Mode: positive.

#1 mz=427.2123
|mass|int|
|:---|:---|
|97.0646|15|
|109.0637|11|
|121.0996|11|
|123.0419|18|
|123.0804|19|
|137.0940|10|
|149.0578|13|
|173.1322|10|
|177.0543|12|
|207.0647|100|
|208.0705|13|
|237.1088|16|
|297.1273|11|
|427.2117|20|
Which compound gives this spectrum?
Best ion formula, uncertain: C25H31O6+. Confidence 0.55. Observed at 246 s.
Fragment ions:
- 97.0646 C6H9O+
- 109.0637 C7H9O+
- 121.0996 C9H13+
- 149.0578 C9H9O2+
- 173.1322 C13H17+
- 177.0543 C10H9O3+
- 207.0647 C11H11O4+
- 297.1273 C22H17O+
- 427.2117 C25H31O6+ (precursor)

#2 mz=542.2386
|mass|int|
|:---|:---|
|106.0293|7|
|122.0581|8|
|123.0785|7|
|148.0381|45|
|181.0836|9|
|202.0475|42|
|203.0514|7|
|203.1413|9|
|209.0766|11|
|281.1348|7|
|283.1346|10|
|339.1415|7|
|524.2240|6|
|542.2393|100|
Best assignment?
Tentatively 7-deacetylpyripyropene A, CC(=O)OCC1(C)C(OC(C)=O)CCC2(C)C1CC(O)C1(C)Oc3cc(-c4cccnc4)oc(=O)c3C(O)C21 (C29H35NO9, [M+H]+). Likely class: Steroids and steroid derivatives. Confidence 0.55. Observed at 215 s.
Fragment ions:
- 106.0293 C6H4NO+
- 122.0581 C7H8NO+
- 148.0381 C8H6NO2+
- 202.0475 C11H8NO3+
- 203.1413 C14H19O+
- 281.1348 C15H21O5+
- 283.1346 C21H17N+•
- 339.1415 C17H23O7+
- 524.2240 C29H34NO8+ (loss of H2O)
- 542.2393 C29H36NO9+ (precursor)
Possible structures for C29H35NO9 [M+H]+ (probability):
- 7-deacetylpyripyropene A, CC(=O)OCC1(C)C(OC(C)=O)CCC2(C)C1CC(O)C1(C)Oc3cc(-c4cccnc4)oc(=O)c3C(O)C21: 55%
- 1-deacetylpyripyropene A, CC(=O)OCC1(C)C(O)CCC2(C)C1CC(OC(C)=O)C1(C)Oc3cc(-c4cccnc4)oc(=O)c3C(O)C21: 24%
- 11-deacetyl pyripyropene A, CC(=O)OC1CCC2(C)C(CC(OC(C)=O)C3(C)Oc4cc(-c5cccnc5)oc(=O)c4C(O)C23)C1(C)CO: 8%
- none of these: 13%

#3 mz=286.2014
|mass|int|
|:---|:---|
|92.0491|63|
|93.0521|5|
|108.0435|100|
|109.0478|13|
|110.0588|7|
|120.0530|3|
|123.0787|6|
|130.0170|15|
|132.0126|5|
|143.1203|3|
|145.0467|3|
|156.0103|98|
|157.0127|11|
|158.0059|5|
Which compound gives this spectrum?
Best ion formula, uncertain: C15H28NO4+. A better scan would help confirm this. Confidence 0.81. Observed at 167 s.
Fragment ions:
- 92.0491 C6H6N+
- 108.0435 C6H6NO+
- 110.0588 C6H8NO+

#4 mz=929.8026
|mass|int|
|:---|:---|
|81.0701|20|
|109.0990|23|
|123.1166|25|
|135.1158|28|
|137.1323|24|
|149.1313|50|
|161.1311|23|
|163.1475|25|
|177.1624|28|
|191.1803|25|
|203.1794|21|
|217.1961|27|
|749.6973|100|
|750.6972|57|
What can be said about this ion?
By mass alone: 163.1475 C12H19+, 161.1311 C12H17+, 149.1313 C11H17+, 137.1323 C10H17+, 135.1158 C10H15+, 123.1166 C9H15+, 81.0701 C6H9+. Observed at 272 s.

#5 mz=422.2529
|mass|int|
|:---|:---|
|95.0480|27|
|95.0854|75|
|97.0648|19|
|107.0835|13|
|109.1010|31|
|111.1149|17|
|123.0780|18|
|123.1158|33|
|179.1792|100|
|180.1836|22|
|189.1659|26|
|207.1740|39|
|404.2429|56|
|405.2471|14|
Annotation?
Best ion formula, uncertain: C23H36NO6+. Confidence 0.84. Observed at 280 s.
Fragment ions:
- 95.0480 C6H7O+
- 95.0854 C7H11+
- 97.0648 C6H9O+
- 109.1010 C8H13+
- 123.1158 C9H15+
- 179.1792 C13H23+
- 207.1740 C14H23O+
- 404.2429 C23H34NO5+ (loss of H2O)

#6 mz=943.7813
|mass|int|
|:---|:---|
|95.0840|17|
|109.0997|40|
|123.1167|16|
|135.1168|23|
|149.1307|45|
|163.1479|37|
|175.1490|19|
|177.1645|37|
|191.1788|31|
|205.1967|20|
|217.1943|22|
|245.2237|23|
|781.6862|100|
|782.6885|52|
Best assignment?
By mass alone: 163.1479 C12H19+, 135.1168 C10H15+, 123.1167 C9H15+. Observed at 269 s.

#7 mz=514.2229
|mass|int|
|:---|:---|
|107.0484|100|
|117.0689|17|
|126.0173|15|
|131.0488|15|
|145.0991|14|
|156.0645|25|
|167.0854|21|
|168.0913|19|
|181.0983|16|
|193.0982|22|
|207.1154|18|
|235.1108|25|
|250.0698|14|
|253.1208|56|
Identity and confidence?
By mass alone: 117.0689 C9H9+. Observed at 289 s.

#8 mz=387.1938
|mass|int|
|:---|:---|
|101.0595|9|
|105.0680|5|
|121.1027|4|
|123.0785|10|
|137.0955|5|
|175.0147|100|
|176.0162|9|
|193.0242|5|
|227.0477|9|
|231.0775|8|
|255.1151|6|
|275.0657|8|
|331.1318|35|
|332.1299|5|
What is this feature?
Best ion formula, uncertain: C19H32O6P+. Confidence 0.66. Observed at 270 s.
Fragment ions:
- 101.0595 C5H9O2+
- 137.0955 C9H13O+
- 175.0147 C6H8O4P+
- 193.0242 C6H10O5P+
- 231.0775 C10H16O4P+
- 275.0657 C11H16O6P+
Possible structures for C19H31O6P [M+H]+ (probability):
- CC(C)(C)c1ccc(OP2(=O)OCC(CO)(CO)CO2)c(C(C)(C)C)c1 (in silico): 18%
- none of these: 82%

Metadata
Species: Lectera capsici
Instrument: impact HD
Preparation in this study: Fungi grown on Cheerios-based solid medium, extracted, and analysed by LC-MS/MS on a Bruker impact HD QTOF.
Medium: Cheerios-based medium
Material: fungal culture extract
Data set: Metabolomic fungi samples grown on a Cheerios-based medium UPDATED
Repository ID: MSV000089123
